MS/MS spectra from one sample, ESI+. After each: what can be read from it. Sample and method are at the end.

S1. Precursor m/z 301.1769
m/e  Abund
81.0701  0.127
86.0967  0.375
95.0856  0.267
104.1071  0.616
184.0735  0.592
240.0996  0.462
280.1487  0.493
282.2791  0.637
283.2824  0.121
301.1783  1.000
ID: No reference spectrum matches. No confident formula. By mass alone: 104.1071 C5H14NO+, 95.0856 C7H11+, 86.0967 C5H12N+, 81.0701 C6H9+. tR 6.0 min.

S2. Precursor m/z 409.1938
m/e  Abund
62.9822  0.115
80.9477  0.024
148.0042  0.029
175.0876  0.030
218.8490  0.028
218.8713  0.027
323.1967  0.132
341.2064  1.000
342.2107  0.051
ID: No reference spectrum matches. Tentative formulas, best first: C18H30N2NaO7+ (score 0.09, explains 56%). tR 6.4 min.

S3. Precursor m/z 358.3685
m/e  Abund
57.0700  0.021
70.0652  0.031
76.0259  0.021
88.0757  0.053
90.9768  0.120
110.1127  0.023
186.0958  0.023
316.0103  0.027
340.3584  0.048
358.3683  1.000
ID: Tentative composition C22H48NO2+. tR 7.1 min.

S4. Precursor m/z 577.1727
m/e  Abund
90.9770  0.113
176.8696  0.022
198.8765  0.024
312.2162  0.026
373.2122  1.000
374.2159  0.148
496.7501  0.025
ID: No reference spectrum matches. Tentative formulas, best first: C27H28F3N4O5S+ (score 0.18, explains 81%). tR 7.7 min.

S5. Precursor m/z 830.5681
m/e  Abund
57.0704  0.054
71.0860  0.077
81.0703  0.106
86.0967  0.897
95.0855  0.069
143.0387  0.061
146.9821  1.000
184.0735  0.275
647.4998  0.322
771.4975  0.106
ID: C46H82NNaO8P+; most likely C46H82NO8P as [M+Na]+. No structure assigned. Class: Glycerophospholipids. Estimated probability 0.89. tR 7.9 min.
Assigned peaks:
  m/z 57.0704 C4H9+
  m/z 71.0860 C5H11+
  m/z 81.0703 C6H9+
  m/z 86.0967 C5H12N+
  m/z 95.0855 C7H11+
  m/z 146.9821 C2H5NaO4P+
  m/z 771.4975 C43H73NaO8P+ (loss of C3H9N)
